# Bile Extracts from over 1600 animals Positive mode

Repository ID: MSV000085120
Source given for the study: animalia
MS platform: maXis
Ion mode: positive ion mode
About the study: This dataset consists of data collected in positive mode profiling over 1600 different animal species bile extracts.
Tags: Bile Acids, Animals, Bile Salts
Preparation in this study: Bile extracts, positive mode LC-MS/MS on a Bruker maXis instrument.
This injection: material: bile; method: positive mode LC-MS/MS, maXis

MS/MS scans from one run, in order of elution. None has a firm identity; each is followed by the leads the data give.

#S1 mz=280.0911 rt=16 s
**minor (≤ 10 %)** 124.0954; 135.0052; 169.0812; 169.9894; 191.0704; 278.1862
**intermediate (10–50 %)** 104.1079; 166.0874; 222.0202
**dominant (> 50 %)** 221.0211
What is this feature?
Tentative composition C8H20NNaO6P+. A better scan would help confirm this. Much of the strong signal is not assigned to this ion.

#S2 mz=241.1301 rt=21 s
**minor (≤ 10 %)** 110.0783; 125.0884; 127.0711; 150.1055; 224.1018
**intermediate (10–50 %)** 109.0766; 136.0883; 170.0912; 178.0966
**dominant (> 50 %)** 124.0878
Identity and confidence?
Tentative composition C10H17N4O3+. A better scan would help confirm this. Confidence 0.85.
Candidates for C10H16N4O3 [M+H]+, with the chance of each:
  0.28 Homocarnosine, NCCCC(=O)NC(Cc1cnc[nH]1)C(=O)O
  0.09 Balenine, Cn1cnc(CC(NC(=O)CCN)C(=O)O)c1
  0.63 none of these

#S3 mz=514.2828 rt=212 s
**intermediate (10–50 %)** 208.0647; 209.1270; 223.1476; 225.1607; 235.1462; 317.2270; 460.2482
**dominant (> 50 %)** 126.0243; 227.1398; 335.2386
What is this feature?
Fragment formulas: 317.2270 C24H29+, 223.1476 C17H19+, 208.0647 C7H14NO4S+. Likely formula C26H43NO7S ([M+H]+, ion C26H44NO7S+). Class: Steroids and steroid derivatives. Confidence 0.82.
Candidates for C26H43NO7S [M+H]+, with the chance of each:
  0.50 7-oxo-taurodeoxycholate, CC(CCC(=O)NCCS(=O)(=O)O)C1CCC2C3C(=O)CC4CC(O)CCC4(C)C3CC(O)C12C
  0.50 none of these

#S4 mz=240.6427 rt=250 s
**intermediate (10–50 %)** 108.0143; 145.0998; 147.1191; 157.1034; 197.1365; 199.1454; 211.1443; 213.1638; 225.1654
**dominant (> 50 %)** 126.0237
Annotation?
Unknown.

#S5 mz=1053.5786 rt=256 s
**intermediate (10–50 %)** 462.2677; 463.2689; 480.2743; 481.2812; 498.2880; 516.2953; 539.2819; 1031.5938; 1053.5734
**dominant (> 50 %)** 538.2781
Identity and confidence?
Composition C52H90N2NaO14S2+; not identified further. Confidence 1.00.

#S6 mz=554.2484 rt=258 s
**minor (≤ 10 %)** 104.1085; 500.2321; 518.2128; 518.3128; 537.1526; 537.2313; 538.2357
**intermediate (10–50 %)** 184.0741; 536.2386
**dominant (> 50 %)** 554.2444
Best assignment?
Precursor loses H2O to 536.2386.

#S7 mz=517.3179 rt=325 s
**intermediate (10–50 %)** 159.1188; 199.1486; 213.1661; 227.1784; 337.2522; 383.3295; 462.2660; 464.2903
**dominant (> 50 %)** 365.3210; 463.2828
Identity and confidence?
Main product ions: 337.2522 C24H33O+, 227.1784 C17H23+, 213.1661 C13H25S+, 199.1486 C15H19+. Likely formula C27H48O7S ([M+H]+, ion C27H49O7S+).

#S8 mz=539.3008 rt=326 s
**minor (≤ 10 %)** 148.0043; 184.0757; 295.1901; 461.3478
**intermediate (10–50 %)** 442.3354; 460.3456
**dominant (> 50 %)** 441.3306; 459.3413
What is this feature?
Tentative composition C27H48NaO7S+. A better scan would help confirm this.

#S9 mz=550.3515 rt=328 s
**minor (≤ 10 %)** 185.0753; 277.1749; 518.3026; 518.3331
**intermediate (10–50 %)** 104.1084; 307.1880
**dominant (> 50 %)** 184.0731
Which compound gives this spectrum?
A weak lead: PC 19:1, C27H52NO8P, [M+H]+. Confidence 0.70.

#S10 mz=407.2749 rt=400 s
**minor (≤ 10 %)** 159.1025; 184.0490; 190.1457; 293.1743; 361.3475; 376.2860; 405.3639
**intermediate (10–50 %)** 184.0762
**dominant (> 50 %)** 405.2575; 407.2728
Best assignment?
Formula candidates: C19H39N2O7+ (score 0.36, explains 53%). Fragments with one fitting formula: 159.1025 C8H15O3+.

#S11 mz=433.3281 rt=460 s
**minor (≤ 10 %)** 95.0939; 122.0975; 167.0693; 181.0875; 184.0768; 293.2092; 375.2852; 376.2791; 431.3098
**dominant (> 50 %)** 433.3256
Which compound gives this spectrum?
Fragments with one fitting formula: 122.0975 C8H12N+.

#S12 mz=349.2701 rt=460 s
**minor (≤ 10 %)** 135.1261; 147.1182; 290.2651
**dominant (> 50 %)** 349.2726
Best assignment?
Tentative composition C22H37O3+. A better scan would help confirm this.

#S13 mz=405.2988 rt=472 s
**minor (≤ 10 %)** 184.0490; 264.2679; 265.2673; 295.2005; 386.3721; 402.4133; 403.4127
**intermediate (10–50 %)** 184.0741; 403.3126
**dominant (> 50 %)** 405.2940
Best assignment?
Not annotated.

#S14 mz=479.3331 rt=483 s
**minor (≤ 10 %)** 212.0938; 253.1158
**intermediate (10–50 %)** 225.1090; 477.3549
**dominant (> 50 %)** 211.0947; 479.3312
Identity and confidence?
Tentative composition C26H48NaO6+. Confidence 0.78.

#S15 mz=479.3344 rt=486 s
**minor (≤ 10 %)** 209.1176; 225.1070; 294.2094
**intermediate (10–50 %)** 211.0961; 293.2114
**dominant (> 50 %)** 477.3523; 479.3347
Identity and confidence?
Tentative composition C26H48NaO6+. A better scan would help confirm this.

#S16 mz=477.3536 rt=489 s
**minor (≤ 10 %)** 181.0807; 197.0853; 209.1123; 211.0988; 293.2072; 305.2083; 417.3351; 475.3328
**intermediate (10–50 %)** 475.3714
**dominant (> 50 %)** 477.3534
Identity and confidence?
Precursor loses C2H4O2 to 417.3351.

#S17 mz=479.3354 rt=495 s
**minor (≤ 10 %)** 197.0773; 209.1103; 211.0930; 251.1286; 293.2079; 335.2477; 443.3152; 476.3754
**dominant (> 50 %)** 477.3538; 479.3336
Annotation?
Tentative composition C26H48NaO6+. A better scan would help confirm this.

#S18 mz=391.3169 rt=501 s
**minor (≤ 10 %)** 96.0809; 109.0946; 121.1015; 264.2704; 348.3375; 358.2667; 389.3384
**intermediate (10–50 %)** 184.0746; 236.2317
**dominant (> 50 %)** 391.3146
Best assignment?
Fragments with one fitting formula: 121.1015 C9H13+, 96.0809 C6H10N+.

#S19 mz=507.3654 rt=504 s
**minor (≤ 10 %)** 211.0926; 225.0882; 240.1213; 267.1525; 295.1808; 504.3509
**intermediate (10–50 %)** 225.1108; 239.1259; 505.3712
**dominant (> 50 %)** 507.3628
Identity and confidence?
Tentative composition C28H52NaO6+.

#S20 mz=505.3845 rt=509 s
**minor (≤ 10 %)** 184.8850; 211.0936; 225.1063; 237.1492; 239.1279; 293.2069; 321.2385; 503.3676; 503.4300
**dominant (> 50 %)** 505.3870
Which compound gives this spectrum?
Formula candidates: C26H53N2O7+ (score 0.10, explains 83%).

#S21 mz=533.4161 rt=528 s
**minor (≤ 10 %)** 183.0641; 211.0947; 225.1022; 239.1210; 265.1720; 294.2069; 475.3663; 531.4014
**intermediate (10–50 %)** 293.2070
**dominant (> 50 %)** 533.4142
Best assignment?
Fragments: 293.2070 C16H30NaO3+, 211.0947 C9H16NaO4+. Tentative composition C31H58NaO5+. Confidence 0.54.

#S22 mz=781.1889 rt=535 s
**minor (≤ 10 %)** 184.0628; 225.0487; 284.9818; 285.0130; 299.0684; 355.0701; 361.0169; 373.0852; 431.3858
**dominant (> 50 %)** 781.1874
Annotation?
Reads as siloxane background ion. A better scan would help confirm this. Confidence 0.93.

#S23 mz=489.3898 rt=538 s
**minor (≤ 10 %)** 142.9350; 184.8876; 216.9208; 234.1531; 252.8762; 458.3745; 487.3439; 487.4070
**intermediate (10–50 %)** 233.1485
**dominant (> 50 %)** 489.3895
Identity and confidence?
Tentative composition C29H54NaO4+. Another ion of the same compound would help confirm this.

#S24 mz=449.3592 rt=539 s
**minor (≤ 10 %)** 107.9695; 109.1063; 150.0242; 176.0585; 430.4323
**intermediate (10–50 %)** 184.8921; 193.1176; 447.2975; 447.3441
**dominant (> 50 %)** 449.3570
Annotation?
Tentative composition C26H50NaO4+.

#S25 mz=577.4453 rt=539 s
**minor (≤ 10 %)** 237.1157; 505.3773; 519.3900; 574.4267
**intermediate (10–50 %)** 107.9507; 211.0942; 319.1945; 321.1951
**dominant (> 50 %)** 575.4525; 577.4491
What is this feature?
Tentative composition C35H61O6+. A better scan would help confirm this. Much of the strong signal is not assigned to this ion.

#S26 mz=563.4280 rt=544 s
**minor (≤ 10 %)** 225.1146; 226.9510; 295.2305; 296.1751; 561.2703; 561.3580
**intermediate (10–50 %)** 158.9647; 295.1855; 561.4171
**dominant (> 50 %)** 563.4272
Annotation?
No confident match or formula.

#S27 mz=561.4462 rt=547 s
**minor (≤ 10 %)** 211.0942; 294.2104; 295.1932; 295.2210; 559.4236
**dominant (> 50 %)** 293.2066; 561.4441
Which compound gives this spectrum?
Formula candidates: C30H61N2O7+ (score 0.12, explains 78%).

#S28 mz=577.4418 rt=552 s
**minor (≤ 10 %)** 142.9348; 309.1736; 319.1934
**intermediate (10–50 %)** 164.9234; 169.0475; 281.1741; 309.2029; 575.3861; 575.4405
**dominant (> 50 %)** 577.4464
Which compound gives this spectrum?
Tentative composition C35H61O6+. A better scan would help confirm this.

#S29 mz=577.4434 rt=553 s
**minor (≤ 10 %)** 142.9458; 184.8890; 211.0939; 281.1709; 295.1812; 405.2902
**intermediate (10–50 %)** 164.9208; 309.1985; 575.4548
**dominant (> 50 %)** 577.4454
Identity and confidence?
Tentative composition C35H61O6+. A better scan would help confirm this.

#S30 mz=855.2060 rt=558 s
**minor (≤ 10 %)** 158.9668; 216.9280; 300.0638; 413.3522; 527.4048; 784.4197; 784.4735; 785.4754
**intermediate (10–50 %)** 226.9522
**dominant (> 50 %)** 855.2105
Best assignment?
Tentative composition C42H40NaO18+. A better scan would help confirm this.
